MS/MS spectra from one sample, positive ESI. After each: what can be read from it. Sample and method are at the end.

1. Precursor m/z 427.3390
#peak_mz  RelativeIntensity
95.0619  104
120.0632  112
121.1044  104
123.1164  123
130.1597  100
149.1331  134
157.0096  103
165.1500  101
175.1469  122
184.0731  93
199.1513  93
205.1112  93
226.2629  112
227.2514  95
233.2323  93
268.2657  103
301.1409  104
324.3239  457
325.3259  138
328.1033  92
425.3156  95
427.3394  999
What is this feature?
Low-mass fragments fit 149.1331 C11H17+, 130.1597 C8H20N+, 123.1164 C9H15+. RT = 9.1 min

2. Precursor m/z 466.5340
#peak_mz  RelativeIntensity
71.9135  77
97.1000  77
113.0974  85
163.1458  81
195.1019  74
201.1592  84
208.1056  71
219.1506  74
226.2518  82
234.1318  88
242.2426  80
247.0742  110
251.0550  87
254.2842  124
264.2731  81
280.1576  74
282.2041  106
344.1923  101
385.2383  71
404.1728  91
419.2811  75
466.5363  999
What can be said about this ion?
Best ion formula, uncertain: C32H68N+. RT = 9.3 min

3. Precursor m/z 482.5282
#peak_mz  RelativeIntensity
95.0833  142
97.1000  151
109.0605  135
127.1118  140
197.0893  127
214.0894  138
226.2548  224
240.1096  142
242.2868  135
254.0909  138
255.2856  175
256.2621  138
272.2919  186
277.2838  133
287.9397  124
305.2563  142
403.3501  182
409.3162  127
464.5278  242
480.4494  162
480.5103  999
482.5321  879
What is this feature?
Best ion formula, uncertain: C32H68NO+. This scan alone may not settle the call. Much of the strong signal is not assigned to this ion. RT = 9.6 min

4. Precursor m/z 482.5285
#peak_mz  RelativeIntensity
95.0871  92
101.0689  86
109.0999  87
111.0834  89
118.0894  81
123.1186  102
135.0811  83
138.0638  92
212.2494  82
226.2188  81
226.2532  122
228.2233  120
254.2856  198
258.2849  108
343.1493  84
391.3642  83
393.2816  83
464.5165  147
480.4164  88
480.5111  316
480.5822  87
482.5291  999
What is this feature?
Best ion formula, uncertain: C32H68NO+. This scan alone may not settle the call. RT = 9.8 min

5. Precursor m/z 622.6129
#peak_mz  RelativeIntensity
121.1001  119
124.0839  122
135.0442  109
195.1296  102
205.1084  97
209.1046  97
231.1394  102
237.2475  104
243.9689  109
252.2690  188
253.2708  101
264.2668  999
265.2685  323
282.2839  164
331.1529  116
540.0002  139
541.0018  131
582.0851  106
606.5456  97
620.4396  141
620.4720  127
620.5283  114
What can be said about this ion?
Ion C40H80NO3+, likely [M+H]+ of C40H79NO3; structure open. RT = 10.1 min

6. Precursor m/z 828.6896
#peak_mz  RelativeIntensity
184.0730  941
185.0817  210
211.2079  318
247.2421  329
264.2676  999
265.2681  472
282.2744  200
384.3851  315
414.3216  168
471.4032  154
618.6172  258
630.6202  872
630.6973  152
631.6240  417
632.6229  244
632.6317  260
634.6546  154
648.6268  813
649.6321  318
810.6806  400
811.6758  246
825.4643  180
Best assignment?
Losses from the precursor: H2O to 810.6806, C6H12O6 to 648.6268. RT = 10.6 min

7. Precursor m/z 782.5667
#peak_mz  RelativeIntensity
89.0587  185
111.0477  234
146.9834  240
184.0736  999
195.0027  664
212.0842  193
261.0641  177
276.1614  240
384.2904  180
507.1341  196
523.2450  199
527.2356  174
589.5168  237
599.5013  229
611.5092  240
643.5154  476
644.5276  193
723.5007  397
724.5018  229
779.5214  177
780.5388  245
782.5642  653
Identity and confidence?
A weak lead: PC 36:4, C44H80NO8P, [M+H]+. RT = 11.0 min.
Peak assignments: 146.9834 = C4H4O4P+; 261.0641 = C13H11NO5+•; 384.2904 = C25H38NO2+; 589.5168 = C38H69O4+ loss of C6H12NO4P; 599.5013 = C39H67O4+ loss of C5H14NO4P; 724.5018 = C41H73O8P+•; 782.5642 = precursor

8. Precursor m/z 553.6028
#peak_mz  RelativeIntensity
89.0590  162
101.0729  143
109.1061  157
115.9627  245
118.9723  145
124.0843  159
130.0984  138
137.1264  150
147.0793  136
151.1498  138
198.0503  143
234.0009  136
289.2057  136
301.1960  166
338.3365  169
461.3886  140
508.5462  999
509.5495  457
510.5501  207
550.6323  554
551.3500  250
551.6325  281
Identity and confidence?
Losses from the precursor: C2H7N to 508.5462. Low-mass fragments fit 89.0590 C4H9O2+. RT = 11.1 min

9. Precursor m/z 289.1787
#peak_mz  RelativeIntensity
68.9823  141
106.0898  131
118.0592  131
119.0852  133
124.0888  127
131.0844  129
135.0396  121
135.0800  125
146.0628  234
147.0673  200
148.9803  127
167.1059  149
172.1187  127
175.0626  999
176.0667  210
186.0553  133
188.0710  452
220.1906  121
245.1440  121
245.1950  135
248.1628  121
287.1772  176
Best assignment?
Low-mass fragments fit 119.0852 C9H11+. RT = 11.7 min

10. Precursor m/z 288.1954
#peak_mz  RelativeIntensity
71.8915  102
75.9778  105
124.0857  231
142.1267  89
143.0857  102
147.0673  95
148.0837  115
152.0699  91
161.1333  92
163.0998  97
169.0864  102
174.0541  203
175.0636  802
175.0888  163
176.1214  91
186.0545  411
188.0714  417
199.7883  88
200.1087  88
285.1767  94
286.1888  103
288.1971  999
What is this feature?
Ion formula C18H26NO2+; adduct and structure open. RT = 11.9 min

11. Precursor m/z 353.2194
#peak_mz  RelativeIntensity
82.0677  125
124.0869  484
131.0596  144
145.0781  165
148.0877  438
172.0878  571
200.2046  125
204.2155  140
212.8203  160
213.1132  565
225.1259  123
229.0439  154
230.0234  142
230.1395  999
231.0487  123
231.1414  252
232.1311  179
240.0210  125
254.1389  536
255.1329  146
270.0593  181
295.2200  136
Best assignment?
Formula candidates: C17H29N4O4+ (score 0.10, explains 57%). RT = 13.2 min

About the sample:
Source: Pseudomonas aeruginosa
Instrument: maXis
Treatment: no bicarbonate (control)
Strain: PACF09
Title: Bicarbonate and Pseudomonas 3D
Accession: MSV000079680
